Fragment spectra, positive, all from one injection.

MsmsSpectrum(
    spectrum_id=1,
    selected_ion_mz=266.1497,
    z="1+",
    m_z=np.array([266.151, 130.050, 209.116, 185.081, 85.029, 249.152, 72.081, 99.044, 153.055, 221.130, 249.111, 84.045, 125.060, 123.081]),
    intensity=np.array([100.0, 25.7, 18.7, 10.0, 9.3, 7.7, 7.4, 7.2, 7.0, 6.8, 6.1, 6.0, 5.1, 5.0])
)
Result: Ranked ion formulas (unconfirmed): C13H20N3O3+ (score 0.77, explains 86%). Top candidate: [M+H]+ of C13H19N3O3. Under C13H20N3O3+: peaks explained: 209.116 C12H17O3+, 153.055 C8H9O3+, 130.050 C5H8NO3+, 125.060 C7H9O2+, 123.081 C8H11O+, 99.044 C5H7O2+, 85.029 C4H5O2+, 84.045 C4H6NO+, 72.081 C4H10N+. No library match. Eluted at 102 s.

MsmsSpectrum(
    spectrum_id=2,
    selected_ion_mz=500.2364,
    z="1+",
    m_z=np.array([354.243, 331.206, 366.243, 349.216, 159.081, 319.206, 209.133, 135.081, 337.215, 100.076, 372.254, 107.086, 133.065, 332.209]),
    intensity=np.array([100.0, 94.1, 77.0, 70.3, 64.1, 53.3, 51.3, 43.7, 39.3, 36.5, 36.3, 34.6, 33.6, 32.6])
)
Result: Fragments with one fitting formula: 107.086 C8H11+. No formula scored well. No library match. Eluted at 109 s.

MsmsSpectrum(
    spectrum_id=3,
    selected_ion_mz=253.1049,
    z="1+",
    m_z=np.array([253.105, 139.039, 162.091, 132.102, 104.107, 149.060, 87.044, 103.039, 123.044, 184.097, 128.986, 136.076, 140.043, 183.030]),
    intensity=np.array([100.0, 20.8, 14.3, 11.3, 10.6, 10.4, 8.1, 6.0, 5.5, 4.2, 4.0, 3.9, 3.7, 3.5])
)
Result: Fragments with one fitting formula: 104.107 C5H14NO+, 103.039 C4H7O3+, 87.044 C4H7O2+. Possible markers: 104.107 (choline). Ranked ion formulas (unconfirmed): C7H18N4O4P+ (score 0.27, explains 85%). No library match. Eluted at 91 s.

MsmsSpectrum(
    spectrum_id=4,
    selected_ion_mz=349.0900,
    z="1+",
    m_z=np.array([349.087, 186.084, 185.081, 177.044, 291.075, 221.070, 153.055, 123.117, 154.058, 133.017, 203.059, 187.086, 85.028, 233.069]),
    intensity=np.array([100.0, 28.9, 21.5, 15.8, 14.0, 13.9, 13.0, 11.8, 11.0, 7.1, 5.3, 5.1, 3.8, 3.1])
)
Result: Fragments with one fitting formula: 123.117 C9H15+, 85.028 C4H5O2+. No formula scored well. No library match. Eluted at 97 s.

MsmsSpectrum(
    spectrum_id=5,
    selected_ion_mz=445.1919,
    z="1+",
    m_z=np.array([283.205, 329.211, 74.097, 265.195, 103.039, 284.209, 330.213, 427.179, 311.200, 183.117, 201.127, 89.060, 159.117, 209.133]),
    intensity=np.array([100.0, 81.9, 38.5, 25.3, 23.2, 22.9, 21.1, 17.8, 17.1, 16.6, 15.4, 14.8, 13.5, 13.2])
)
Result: Losses from the precursor: H2O to 427.179. Fragments with one fitting formula: 159.117 C12H15+, 103.039 C4H7O3+, 89.060 C4H9O2+, 74.097 C4H12N+. No formula scored well. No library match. Eluted at 108 s.

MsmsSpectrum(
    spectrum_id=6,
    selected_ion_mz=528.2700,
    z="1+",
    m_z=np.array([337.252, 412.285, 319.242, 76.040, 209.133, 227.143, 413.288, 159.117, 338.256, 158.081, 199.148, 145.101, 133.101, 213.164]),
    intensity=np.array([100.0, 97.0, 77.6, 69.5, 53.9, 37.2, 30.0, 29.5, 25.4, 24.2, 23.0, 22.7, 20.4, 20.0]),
    label=["", "", "", "C2H6NO2+", "C16H17+", "C16H19O+", "", "C12H15+", "", "C7H12NO3+", "C15H19+", "C11H13+", "C10H13+", "C16H21+"]
)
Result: Best ion formula, uncertain: C26H43NO8P+. Eluted at 127 s.

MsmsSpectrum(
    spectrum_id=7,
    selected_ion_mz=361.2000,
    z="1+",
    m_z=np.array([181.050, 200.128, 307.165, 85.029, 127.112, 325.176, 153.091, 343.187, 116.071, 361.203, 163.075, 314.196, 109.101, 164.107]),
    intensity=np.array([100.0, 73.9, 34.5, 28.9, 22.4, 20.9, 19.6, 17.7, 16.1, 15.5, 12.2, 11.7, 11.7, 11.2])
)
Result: Fragments with one fitting formula: 116.071 C5H10NO2+, 109.101 C8H13+, 85.029 C4H5O2+. No formula scored well. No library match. Eluted at 93 s.

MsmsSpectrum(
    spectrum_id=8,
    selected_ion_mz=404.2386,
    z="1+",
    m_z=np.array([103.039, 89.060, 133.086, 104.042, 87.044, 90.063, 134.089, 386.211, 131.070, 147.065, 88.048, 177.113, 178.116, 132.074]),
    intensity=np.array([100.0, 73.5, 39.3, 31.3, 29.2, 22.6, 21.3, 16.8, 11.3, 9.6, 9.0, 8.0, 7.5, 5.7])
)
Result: Fragments with one fitting formula: 103.039 C4H7O3+, 89.060 C4H9O2+, 87.044 C4H7O2+. Possible markers: 89.060 (polyethylene glycol unit). No formula scored well. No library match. Eluted at 111 s.

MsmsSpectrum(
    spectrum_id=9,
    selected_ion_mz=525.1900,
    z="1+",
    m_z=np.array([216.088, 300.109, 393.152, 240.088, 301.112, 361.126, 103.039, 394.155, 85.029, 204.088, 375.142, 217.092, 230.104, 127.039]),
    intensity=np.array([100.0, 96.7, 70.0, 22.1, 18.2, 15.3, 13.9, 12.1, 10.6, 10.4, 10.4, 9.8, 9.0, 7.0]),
    label=["", "", "C16H21N6O6+", "", "", "", "C4H7O3+", "", "C4H5O2+", "", "", "", "", "C6H7O3+"]
)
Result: Tentatively COC(=O)NC(C(=O)OC)C(O)Cc1c(C)nc2n(C)c3c(ncn3C3OC(CO)C(O)C3O)c(=O)n12 (C21H28N6O10, [M+H]+). Eluted at 108 s.
Ranked candidates for C21H28N6O10 [M+H]+: COC(=O)NC(C(=O)OC)C(O)Cc1c(C)nc2n(C)c3c(ncn3C3OC(CO)C(O)C3O)c(=O)n12, p=57%; not listed, p=43%

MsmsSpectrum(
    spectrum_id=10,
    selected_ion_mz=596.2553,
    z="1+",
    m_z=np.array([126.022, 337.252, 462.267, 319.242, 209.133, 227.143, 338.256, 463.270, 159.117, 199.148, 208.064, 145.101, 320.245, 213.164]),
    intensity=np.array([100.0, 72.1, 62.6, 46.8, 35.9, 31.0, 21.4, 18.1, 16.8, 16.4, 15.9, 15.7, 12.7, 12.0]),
    label=["C2H8NO3S+", "C24H33O+", "", "C24H31+", "C16H17+", "C16H19O+", "", "", "C12H15+", "C15H19+", "C7H14NO4S+", "C11H13+", "", "C16H21+"]
)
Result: [M+H]+ of C26H45NO10S2; a weak lead is 3-Sulfocholyltaurine, CC(CCC(=O)NCCS(=O)(=O)O)C1CCC2C3C(O)CC4CC(OS(=O)(=O)O)CCC4(C)C3CC(O)C12C or something close to it. Likely class: Steroids and steroid derivatives. Eluted at 113 s.
Ranked candidates for C26H45NO10S2 [M+H]+: 3-Sulfocholyltaurine, CC(CCC(=O)NCCS(=O)(=O)O)C1CCC2C3C(O)CC4CC(OS(=O)(=O)O)CCC4(C)C3CC(O)C12C, p=40%; CC(CCC(=O)NCCS(=O)(=O)O)C1CCC2C3C(OS(=O)(=O)O)CC4CC(O)CCC4(C)C3CC(O)C12C, p=13%; CC(CCC(=O)NCCS(=O)(=O)O)C1CCC2C3C(OS(=O)(=O)O)C(O)C4CC(O)CCC4(C)C3CCC12C, p=6%; not listed, p=41%

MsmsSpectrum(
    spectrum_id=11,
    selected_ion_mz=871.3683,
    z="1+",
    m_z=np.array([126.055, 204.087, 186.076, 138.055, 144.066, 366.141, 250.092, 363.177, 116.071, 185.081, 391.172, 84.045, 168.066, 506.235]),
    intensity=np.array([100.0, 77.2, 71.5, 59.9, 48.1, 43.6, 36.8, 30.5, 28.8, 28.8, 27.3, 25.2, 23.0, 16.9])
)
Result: Fragments with one fitting formula: 144.066 C6H10NO3+, 116.071 C5H10NO2+, 84.045 C4H6NO+. Possible markers: 84.045 (glutamate or glutamine fragment). No formula scored well. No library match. Eluted at 101 s.

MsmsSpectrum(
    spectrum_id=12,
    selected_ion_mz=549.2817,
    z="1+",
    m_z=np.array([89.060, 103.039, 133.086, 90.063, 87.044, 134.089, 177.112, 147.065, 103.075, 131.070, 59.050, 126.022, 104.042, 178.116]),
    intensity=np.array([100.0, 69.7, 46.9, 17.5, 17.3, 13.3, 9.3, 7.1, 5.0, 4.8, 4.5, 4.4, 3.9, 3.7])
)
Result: Fragments with one fitting formula: 103.039 C4H7O3+, 89.060 C4H9O2+, 87.044 C4H7O2+. Possible markers: 89.060 (polyethylene glycol unit). No formula scored well. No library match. Eluted at 124 s.

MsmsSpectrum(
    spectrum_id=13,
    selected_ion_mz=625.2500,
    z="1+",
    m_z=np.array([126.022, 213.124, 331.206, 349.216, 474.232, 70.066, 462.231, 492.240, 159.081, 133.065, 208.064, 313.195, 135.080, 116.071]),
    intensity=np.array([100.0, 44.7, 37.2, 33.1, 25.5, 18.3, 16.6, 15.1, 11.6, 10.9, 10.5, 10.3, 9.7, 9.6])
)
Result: Fragments with one fitting formula: 116.071 C5H10NO2+, 70.066 C4H8N+. Possible markers: 70.066 (proline immonium). No formula scored well. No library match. Eluted at 101 s.

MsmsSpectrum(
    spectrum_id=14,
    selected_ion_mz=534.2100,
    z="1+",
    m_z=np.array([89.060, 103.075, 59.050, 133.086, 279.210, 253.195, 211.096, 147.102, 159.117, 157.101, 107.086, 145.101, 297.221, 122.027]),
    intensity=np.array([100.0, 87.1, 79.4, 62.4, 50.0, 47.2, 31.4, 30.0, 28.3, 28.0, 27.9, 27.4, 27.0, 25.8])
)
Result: Fragments with one fitting formula: 159.117 C12H15+, 157.101 C12H13+, 145.101 C11H13+, 107.086 C8H11+, 89.060 C4H9O2+, 59.050 C3H7O+. Possible markers: 89.060 (polyethylene glycol unit). Ranked ion formulas (unconfirmed): C23H37NO11P+ (score 0.12, explains 100%). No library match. Eluted at 133 s.

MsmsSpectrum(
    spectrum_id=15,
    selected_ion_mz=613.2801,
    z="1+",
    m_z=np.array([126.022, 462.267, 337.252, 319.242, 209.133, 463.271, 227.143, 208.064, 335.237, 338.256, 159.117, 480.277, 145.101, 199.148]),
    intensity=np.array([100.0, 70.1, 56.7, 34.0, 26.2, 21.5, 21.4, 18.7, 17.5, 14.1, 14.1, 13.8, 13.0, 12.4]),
    label=["C2H8NO3S+", "", "", "", "", "", "C16H19O+", "C7H14NO4S+", "", "", "C12H15+", "C22H42NO10+", "C11H13+", "C15H19+"]
)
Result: [M+NH4]+ of C26H45NO10S2; a weak lead is 3-Sulfocholyltaurine, CC(CCC(=O)NCCS(=O)(=O)O)C1CCC2C3C(O)CC4CC(OS(=O)(=O)O)CCC4(C)C3CC(O)C12C or something close to it. Likely class: Steroids and steroid derivatives. Eluted at 112 s.
Ranked candidates for C26H45NO10S2 [M+NH4]+: 3-Sulfocholyltaurine, CC(CCC(=O)NCCS(=O)(=O)O)C1CCC2C3C(O)CC4CC(OS(=O)(=O)O)CCC4(C)C3CC(O)C12C, p=21%; CC(CCC(=O)NCCS(=O)(=O)O)C1CCC2C3C(OS(=O)(=O)O)CC4CC(O)CCC4(C)C3CC(O)C12C, p=10%; not listed, p=69%

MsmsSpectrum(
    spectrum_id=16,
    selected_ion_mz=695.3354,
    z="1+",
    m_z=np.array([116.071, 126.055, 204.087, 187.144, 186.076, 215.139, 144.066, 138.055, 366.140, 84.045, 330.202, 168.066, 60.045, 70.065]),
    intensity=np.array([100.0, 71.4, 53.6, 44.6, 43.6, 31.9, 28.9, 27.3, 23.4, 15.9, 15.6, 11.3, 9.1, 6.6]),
    label=["C5H10NO2+", "C6H8NO2+", "C8H14NO5+", "C9H19N2O2+", "C8H12NO4+", "C10H19N2O3+", "C6H10NO3+", "C7H8NO2+", "C14H24NO10+", "C4H6NO+", "C15H28N3O5+", "C8H10NO3+", "C2H6NO+", "C4H8N+"]
)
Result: Best ion formula, uncertain: C29H51N4O15+. Eluted at 90 s.

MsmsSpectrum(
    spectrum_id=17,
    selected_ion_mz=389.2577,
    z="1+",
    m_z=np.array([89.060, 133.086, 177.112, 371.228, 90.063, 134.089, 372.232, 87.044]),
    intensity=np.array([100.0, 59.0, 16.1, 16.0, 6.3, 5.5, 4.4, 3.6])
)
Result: Likely Octaethylene glycol, OCCOCCOCCOCCOCCOCCOCCOCCO (C16H34O9, [M+NH4]+). Likely class: Organooxygen compounds. What was isolated is the M+1 isotope of that ion. Eluted at 109 s.

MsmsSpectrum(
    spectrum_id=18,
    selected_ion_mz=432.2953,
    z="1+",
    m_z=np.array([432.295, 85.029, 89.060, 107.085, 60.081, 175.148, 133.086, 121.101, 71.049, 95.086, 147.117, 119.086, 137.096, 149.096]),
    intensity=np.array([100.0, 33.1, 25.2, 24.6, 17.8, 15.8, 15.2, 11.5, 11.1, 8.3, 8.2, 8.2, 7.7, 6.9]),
    label=["C22H42NO7+ precursor", "C4H5O2+", "C4H9O2+", "C8H11+", "C3H10N+", "C13H19+", "C6H13O3+", "C9H13+", "C4H7O+", "C7H11+", "C11H15+", "C9H11+", "C9H13O+", "C10H13O+"]
)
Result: Best ion formula, uncertain: C22H42NO7+. Eluted at 120 s.

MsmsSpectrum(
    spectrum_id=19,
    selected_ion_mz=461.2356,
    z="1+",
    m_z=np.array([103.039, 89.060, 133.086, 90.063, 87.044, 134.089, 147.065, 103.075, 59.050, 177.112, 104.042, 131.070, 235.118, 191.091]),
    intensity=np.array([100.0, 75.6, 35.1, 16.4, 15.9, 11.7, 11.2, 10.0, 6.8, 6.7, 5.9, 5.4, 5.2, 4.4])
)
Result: Fragments with one fitting formula: 103.039 C4H7O3+, 89.060 C4H9O2+, 87.044 C4H7O2+, 59.050 C3H7O+. Possible markers: 89.060 (polyethylene glycol unit). No formula scored well. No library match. Eluted at 117 s.

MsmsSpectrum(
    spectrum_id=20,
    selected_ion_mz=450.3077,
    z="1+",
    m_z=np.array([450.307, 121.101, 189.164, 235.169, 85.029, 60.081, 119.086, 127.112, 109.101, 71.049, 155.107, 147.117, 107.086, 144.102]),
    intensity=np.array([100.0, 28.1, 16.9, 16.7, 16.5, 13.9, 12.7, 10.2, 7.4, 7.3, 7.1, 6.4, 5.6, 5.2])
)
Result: Fragments with one fitting formula: 147.117 C11H15+, 121.101 C9H13+, 119.086 C9H11+, 109.101 C8H13+, 107.086 C8H11+, 85.029 C4H5O2+, 60.081 C3H10N+. Possible markers: 85.029 (the acylcarnitine marker). Ranked ion formulas (unconfirmed): C22H44NO8+ (score 0.39, explains 100%). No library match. Eluted at 104 s.

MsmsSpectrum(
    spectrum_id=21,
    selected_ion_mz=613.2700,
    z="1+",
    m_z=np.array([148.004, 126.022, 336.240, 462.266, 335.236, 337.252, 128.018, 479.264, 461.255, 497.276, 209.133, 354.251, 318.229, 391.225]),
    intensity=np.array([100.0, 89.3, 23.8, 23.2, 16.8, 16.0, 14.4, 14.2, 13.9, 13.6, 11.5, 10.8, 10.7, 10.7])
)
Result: No formula scored well. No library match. Eluted at 117 s.

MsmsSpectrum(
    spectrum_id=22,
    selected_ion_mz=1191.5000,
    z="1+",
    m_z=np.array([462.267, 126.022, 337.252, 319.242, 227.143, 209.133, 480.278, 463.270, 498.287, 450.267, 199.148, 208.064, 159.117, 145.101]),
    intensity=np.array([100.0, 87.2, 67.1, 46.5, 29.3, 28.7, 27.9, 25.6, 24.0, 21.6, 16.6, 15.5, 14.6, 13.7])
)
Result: Fragments with one fitting formula: 159.117 C12H15+, 145.101 C11H13+. No formula scored well. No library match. Eluted at 114 s.

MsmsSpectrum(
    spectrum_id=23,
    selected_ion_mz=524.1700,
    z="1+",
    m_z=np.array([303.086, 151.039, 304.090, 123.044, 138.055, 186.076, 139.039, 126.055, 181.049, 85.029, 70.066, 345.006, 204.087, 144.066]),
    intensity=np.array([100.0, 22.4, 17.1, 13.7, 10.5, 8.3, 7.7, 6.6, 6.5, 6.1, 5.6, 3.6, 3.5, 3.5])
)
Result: Fragments with one fitting formula: 85.029 C4H5O2+, 70.066 C4H8N+. Ranked ion formulas (unconfirmed): C31H26NO7+ (score 0.19, explains 97%); C19H30N3O14+ (score 0.12, explains 100%). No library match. Eluted at 92 s.

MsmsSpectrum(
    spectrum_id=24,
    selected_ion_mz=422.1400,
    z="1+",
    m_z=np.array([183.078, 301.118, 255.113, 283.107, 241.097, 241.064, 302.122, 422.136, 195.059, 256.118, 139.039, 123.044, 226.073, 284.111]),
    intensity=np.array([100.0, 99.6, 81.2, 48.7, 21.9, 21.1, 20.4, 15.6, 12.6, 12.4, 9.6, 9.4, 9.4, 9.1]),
    label=["", "C16H17N2O4+", "C15H15N2O2+", "C16H15N2O3+", "C14H13N2O2+", "", "", "C19H24N3O6S+ precursor", "C9H11N2OS+", "", "C7H7O3+", "C7H7O2+", "C7H16NO5S+", ""]
)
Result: Best ion formula, uncertain: C19H24N3O6S+. Likely class: Carboxylic acids and derivatives. A better scan would help confirm this. Eluted at 103 s.

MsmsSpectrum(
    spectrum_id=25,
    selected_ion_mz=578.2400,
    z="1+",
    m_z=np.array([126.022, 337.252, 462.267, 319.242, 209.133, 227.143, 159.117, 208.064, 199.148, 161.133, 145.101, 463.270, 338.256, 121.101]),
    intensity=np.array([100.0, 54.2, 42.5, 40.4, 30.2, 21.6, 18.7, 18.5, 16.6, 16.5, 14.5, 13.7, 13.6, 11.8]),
    label=["C2H8NO3S+", "C24H33O+", "", "C24H31+", "C16H17+", "C16H19O+", "C12H15+", "C7H14NO4S+", "C15H19+", "C12H17+", "C11H13+", "", "", "C9H13+"]
)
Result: [M+H-H2O]+ of C26H45NO10S2; a weak lead is 3-Sulfocholyltaurine, CC(CCC(=O)NCCS(=O)(=O)O)C1CCC2C3C(O)CC4CC(OS(=O)(=O)O)CCC4(C)C3CC(O)C12C or something close to it. Likely class: Steroids and steroid derivatives. Eluted at 112 s.
Ranked candidates: 3-Sulfocholyltaurine, CC(CCC(=O)NCCS(=O)(=O)O)C1CCC2C3C(O)CC4CC(OS(=O)(=O)O)CCC4(C)C3CC(O)C12C as [M+H-H2O]+, p=20%; CC(CCC(=O)NCCS(=O)(=O)O)C1CCC2C3C(OS(=O)(=O)O)CC4CC(O)CCC4(C)C3CC(O)C12C as [M+H-H2O]+, p=7%; CC(CCC(=O)NCCS(=O)(=O)O)C1CCC2C3C(O)C=C4CC(OS(=O)(=O)O)CCC4(C)C3CCC12C as [M+H]+, p=6%; not listed, p=67%

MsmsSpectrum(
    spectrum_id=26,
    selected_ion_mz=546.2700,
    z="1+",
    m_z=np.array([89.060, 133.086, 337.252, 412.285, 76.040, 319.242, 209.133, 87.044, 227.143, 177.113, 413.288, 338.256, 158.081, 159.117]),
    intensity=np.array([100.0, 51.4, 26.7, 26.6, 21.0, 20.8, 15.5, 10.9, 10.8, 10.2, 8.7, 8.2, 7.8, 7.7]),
    label=["C4H9O2+", "C6H13O3+", "C24H33O+", "C23H42NO3S+", "C2H6NO2+", "C24H31+", "C16H17+", "C4H7O2+", "C16H19O+", "C8H17O4+", "", "", "C7H12NO3+", "C12H15+"]
)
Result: [M+H]+ of C26H43NO9S; a weak lead is CC(CCC(=O)NCC(=O)O)C1CCC2C3C(O)CC4CC(OS(=O)(=O)O)CCC4(C)C3CC(O)C12C or something close to it. Likely class: Steroids and steroid derivatives. Eluted at 128 s.
Ranked candidates for C26H43NO9S [M+H]+: CC(CCC(=O)NCC(=O)O)C1CCC2C3C(O)CC4CC(OS(=O)(=O)O)CCC4(C)C3CC(O)C12C, p=7%; CC(CCC(=O)NCC(=O)O)C1CCC2C3C(OS(=O)(=O)O)CC4CC(O)CCC4(C)C3CC(O)C12C, p=4%; not listed, p=89%

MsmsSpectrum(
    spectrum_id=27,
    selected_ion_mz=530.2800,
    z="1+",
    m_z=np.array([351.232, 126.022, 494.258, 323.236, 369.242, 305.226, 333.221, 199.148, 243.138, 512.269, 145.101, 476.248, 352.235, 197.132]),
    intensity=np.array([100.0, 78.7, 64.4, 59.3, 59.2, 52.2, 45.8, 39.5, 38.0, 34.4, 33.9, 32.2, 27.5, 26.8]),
    label=["C24H31O2+", "C2H8NO3S+", "C26H40NO6S+ (2 H2O lost)", "C23H31O+", "C24H33O3+", "C23H29+", "C24H29O+", "C15H19+", "C16H19O2+", "C26H42NO7S+ (H2O lost)", "C11H13+", "C26H38NO5S+ (3 H2O lost)", "", "C15H17+"]
)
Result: Ion C26H44NO8S+, likely [M+H]+ of C26H43NO8S; structure open. A better scan would help confirm this. Eluted at 118 s.

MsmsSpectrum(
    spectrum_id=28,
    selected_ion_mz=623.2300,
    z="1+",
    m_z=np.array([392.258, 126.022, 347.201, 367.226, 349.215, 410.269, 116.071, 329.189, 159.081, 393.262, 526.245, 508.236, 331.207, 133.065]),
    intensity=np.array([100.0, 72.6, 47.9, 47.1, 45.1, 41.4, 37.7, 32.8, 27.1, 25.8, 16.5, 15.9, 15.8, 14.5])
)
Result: Fragments with one fitting formula: 116.071 C5H10NO2+. No formula scored well. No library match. Eluted at 90 s.

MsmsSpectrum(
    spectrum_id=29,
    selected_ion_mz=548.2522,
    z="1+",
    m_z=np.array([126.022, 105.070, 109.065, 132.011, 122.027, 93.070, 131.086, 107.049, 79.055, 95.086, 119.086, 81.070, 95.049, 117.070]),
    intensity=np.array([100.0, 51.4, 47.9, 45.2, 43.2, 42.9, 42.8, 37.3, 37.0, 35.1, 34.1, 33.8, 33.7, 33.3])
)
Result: Fragments with one fitting formula: 131.086 C10H11+, 119.086 C9H11+, 117.070 C9H9+, 105.070 C8H9+, 95.086 C7H11+, 93.070 C7H9+, 81.070 C6H9+, 79.055 C6H7+. Ranked ion formulas (unconfirmed): C25H42NO10S+ (score 0.29, explains 100%). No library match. Eluted at 107 s.

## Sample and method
Species: Homo sapiens
Acquired on: Q Exactive
Method: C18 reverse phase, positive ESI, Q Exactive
Material: feces
Extract: ethanol-water (9:1)
Time: day 5
MassIVE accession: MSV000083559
